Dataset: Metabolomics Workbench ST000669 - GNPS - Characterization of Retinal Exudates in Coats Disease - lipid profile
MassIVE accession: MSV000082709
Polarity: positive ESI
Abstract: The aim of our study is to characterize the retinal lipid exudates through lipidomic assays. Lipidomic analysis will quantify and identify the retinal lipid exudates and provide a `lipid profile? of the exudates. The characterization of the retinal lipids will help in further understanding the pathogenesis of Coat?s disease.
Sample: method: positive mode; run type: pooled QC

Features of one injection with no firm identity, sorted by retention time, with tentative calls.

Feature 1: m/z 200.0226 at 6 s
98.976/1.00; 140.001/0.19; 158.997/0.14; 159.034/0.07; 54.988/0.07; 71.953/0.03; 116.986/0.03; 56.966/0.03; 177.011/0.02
Likely calcium adduct ion: CaC6H10NO4+. (p = 0.80)

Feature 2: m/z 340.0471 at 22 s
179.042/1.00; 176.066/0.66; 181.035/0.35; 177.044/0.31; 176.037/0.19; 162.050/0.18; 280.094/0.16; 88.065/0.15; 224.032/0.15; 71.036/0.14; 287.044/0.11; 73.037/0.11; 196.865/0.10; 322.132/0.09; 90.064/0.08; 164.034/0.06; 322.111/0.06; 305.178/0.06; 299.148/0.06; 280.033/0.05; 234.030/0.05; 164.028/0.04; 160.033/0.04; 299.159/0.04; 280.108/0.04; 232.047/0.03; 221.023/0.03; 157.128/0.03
Ranked ion formulas (unconfirmed): C14H14NO7S+, score 0.08. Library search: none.

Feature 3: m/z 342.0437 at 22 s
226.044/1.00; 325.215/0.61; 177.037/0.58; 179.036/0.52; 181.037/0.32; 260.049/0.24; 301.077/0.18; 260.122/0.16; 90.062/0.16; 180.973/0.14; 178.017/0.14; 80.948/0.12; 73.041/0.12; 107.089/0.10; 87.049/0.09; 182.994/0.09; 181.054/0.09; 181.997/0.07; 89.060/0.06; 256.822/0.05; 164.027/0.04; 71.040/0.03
Small ions: 89.060 C4H9O2+, 73.041 C2H5N2O+. Formula: undetermined. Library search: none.

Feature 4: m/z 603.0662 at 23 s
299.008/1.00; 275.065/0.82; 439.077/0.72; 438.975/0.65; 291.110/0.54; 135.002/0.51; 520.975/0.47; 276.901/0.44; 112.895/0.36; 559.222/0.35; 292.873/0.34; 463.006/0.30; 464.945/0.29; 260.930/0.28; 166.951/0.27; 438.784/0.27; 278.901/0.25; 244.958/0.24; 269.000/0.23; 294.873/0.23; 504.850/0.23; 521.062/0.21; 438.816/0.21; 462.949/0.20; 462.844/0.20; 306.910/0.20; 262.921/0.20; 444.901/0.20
Likely inorganic or metal-containing ion. (p = 0.65)

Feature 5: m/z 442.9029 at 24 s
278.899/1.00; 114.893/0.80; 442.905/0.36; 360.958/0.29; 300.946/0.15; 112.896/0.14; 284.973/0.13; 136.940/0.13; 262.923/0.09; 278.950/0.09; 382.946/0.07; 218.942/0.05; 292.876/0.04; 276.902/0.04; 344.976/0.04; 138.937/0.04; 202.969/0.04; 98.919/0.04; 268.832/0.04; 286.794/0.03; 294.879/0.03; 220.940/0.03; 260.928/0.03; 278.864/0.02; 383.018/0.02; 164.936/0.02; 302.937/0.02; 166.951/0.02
Likely inorganic or metal-containing ion. (p = 0.80)

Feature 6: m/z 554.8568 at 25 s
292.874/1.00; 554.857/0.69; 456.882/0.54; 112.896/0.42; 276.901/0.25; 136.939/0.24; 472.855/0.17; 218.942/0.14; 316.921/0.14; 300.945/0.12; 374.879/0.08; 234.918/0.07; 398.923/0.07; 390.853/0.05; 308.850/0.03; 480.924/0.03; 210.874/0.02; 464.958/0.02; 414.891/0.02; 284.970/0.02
Likely inorganic or metal-containing ion. (p = 0.80)

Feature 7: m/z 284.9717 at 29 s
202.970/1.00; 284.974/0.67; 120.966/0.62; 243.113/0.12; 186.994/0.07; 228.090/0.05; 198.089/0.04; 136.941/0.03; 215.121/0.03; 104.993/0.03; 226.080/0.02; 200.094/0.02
Likely salt cluster ion: C6H9O6Na3K+. (p = 0.97)

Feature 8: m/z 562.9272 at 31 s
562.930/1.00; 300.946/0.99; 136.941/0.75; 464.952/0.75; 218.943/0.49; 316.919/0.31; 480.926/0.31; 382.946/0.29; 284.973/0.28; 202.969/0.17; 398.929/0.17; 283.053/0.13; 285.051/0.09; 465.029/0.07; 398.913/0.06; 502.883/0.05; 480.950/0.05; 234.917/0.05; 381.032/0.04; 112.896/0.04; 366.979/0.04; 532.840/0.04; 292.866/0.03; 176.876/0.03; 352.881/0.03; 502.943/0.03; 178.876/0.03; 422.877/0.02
Likely inorganic or metal-containing ion. (p = 0.80)

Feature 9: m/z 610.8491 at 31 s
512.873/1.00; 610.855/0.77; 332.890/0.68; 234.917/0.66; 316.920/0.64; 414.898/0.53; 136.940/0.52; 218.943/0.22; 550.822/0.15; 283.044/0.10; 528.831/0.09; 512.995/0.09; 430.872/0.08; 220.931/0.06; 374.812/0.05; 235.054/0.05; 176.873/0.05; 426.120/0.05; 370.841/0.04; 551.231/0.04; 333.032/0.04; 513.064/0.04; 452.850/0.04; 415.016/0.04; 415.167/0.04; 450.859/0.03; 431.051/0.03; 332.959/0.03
Likely inorganic or metal-containing ion. (p = 0.80)

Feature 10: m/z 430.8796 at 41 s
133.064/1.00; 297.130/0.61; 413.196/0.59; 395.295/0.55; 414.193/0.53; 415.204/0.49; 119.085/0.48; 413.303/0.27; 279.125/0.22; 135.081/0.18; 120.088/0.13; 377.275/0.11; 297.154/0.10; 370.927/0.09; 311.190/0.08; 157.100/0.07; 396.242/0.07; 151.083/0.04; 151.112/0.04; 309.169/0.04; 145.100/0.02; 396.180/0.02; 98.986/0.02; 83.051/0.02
Small ions: 135.081 C9H11O+, 119.085 C9H11+. Formula: undetermined. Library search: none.

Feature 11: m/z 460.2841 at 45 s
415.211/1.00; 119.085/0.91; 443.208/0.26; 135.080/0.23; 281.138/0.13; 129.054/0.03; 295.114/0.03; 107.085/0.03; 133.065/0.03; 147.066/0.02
Small ions: 119.085 C9H11+. Ranked ion formulas (unconfirmed): C23H43NO6P+, score 0.18. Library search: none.

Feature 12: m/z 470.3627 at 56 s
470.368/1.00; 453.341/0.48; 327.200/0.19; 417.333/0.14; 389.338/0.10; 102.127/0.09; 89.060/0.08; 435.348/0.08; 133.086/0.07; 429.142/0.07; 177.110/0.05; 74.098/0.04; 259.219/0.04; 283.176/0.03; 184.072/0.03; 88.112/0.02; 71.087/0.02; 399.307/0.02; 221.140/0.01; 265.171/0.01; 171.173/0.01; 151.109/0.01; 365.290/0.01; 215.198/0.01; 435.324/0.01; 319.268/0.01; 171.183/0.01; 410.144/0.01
Small ions: 102.127 C6H16N+, 89.060 C4H9O2+. Often a marker: 89.060 (polyethylene glycol unit); isomers are possible. Formula: undetermined. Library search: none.

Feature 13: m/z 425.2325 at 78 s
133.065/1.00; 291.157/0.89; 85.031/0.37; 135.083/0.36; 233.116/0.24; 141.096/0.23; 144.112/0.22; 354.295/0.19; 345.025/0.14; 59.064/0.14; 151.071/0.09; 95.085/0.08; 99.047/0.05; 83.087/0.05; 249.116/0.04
Small ions: 144.112 C6H14N3O+, 95.085 C7H11+. Formula: undetermined. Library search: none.

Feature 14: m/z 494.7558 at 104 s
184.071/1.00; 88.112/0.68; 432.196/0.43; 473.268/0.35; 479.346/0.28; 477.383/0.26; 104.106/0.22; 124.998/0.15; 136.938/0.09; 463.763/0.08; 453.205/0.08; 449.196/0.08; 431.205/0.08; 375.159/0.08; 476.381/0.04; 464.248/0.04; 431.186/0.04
Small ions: 104.106 C5H14NO+, 88.112 C5H14N+. Often a marker: 104.106 (choline); isomers are possible. Formula: undetermined. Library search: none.

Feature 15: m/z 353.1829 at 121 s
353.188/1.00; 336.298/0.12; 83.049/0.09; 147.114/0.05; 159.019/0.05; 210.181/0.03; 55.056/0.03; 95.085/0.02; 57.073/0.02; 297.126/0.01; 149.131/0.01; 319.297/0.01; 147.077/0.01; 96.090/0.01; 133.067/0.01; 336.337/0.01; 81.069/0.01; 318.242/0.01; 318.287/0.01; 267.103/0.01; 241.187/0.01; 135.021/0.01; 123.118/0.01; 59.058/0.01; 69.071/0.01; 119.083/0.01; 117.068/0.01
Small ions: 123.118 C9H15+, 95.085 C7H11+, 83.049 C5H7O+. Formula: undetermined. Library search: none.

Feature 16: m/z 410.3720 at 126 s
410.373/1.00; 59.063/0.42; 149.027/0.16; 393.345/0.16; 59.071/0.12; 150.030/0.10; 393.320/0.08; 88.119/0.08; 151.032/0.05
Neutral losses: NH3 to 393.345. Small ions: 150.030 C6H4N3O2+. Formula: undetermined. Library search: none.

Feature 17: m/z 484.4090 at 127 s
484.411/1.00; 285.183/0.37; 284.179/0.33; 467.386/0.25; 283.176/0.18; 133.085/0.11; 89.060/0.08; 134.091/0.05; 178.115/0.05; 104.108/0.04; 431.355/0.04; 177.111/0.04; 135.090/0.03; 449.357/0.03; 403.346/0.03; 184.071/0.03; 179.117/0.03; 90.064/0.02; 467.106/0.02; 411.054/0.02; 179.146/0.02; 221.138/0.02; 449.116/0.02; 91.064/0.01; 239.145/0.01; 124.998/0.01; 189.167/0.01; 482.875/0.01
Small ions: 104.108 C5H14NO+, 89.060 C4H9O2+. Often a marker: 89.060 (polyethylene glycol unit); isomers are possible. Formula: undetermined. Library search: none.

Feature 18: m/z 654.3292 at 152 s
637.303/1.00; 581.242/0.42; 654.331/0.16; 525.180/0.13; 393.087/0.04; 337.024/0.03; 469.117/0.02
Tentatively CC(C)(C)c1ccc(OP2(=O)OCC3(CO2)COP(=O)(Oc2ccc(C(C)(C)C)cc2C(C)(C)C)OC3)c(C(C)(C)C)c1 (C33H50O8P2, [M+NH4]+). (p = 0.63).
Fragment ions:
525.180: C25H35O8P2+
581.242: C29H43O8P2+ (C4H11N lost)
637.303: C33H51O8P2+ (NH3 lost)
654.331: C33H54NO8P2+ precursor
Chance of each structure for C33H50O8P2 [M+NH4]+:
CC(C)(C)c1ccc(OP2(=O)OCC3(CO2)COP(=O)(Oc2ccc(C(C)(C)C)cc2C(C)(C)C)OC3)c(C(C)(C)C)c1: 63%
something else: 37%

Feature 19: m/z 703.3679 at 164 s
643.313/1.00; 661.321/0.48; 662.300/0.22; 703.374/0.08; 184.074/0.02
Neutral losses: C3H6 to 661.321. Ranked ion formulas (unconfirmed): C38H55O12+, score 0.28. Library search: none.
